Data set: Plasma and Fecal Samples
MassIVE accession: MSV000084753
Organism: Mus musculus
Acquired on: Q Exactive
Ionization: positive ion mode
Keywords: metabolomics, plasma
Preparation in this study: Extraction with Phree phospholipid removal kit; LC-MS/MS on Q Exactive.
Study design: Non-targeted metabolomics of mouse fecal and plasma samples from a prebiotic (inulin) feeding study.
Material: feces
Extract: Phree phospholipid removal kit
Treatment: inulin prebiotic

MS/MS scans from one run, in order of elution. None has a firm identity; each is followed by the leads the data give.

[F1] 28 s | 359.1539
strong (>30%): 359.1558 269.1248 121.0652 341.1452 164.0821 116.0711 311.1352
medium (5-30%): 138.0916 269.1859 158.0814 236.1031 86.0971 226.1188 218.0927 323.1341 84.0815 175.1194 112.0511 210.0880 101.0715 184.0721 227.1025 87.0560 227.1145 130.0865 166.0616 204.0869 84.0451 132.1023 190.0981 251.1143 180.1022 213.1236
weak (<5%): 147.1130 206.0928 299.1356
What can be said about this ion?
Ion formula probably C14H23N4O7+.
Peak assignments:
  84.0451 C4H6NO+
  84.0815 C5H10N+
  86.0971 C5H12N+
  87.0560 C3H7N2O+
  101.0715 C4H9N2O+
  112.0511 C4H6N3O+
  116.0711 C5H10NO2+
  121.0652 C8H9O+
  130.0865 C6H12NO2+
  132.1023 C6H14NO2+
  138.0916 C8H12NO+
  147.1130 C6H15N2O2+
  158.0814 C7H12NO3+
  164.0821 C8H10N3O+ (C6H13NO6 lost)
  166.0616 C7H8N3O2+ (C7H15NO5 lost)
  175.1194 C6H15N4O2+ (C8H8O5 lost)
  180.1022 C10H14NO2+ (C4H9N3O5 lost)
  184.0721 C7H10N3O3+ (C7H13NO4 lost)
  190.0981 C10H12N3O+ (C4H11NO6 lost)
  204.0869 C8H14NO5+ (C6H9N3O2 lost)
  206.0928 C10H12N3O2+ (C4H11NO5 lost)
  210.0880 C9H12N3O3+ (C5H11NO4 lost)
  213.1236 C10H17N2O3+ (C4H6N2O4 lost)
  218.0927 C11H12N3O2+ (C3H11NO5 lost)
  226.1188 C10H16N3O3+ (C4H7NO4 lost)
  227.1025 C10H15N2O4+ (C4H8N2O3 lost)
  227.1145 C9H15N4O3+ (C5H8O4 lost)
  236.1031 C11H14N3O3+ (C3H9NO4 lost)
  269.1248 C11H17N4O4+ (C3H6O3 lost)
  299.1356 C12H19N4O5+ (C2H4O2 lost)
  311.1352 C13H19N4O5+ (CH4O2 lost)
  323.1341 C14H19N4O5+ (2 H2O lost)
  341.1452 C14H21N4O6+ (H2O lost)
  359.1558 C14H23N4O7+ precursor
Possible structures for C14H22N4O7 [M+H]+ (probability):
  0.11 CC(=O)NC(CCCN=C1N=C(CC(O)C(O)CO)C(=O)N1)C(=O)O (in silico)
  0.89 something else

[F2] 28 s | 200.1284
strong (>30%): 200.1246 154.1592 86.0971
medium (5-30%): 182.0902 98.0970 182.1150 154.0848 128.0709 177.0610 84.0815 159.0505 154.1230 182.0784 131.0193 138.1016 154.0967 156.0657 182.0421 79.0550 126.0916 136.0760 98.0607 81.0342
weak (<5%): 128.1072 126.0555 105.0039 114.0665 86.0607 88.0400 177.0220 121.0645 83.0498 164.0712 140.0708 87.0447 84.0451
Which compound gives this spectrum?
Neutral losses: CH2O2 to 154.1230. Small ions: 154.1230 C9H16NO+, 128.0709 C6H10NO2+, 126.0555 C6H8NO2+, 98.0970 C6H12N+, 98.0607 C5H8NO+, 88.0400 C3H6NO2+, 87.0447 C4H7O2+, 86.0971 C5H12N+, 86.0607 C4H8NO+, 84.0815 C5H10N+, 83.0498 C5H7O+, 81.0342 C5H5O+, 79.0550 C6H7+.

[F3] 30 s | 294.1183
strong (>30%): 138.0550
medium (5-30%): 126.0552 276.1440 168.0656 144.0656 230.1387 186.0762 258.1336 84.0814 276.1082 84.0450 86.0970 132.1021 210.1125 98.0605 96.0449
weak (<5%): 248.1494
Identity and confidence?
Tentatively N-Acetylmuramic Acid, CC(=O)NC1C(O)OC(CO)C(O)C1OC(C)C(=O)O (C11H19NO8, [M+H]+).
Peak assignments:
  84.0450 C4H6NO+
  84.0814 C5H10N+
  86.0970 C5H12N+
  96.0449 C5H6NO+ (C6H14O7 lost)
  98.0605 C5H8NO+ (C6H12O7 lost)
  126.0552 C6H8NO2+ (C5H12O6 lost)
  132.1021 C6H14NO2+ (C5H6O6 lost)
  138.0550 C7H8NO2+ (C4H12O6 lost)
  144.0656 C6H10NO3+ (C5H10O5 lost)
  168.0656 C8H10NO3+ (C3H10O5 lost)
  186.0762 C8H12NO4+ (C3H8O4 lost)
  276.1082 C11H18NO7+ (H2O lost)
Possible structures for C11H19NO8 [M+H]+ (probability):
  0.69 N-Acetylmuramic Acid, CC(=O)NC1C(O)OC(CO)C(O)C1OC(C)C(=O)O
  0.31 something else
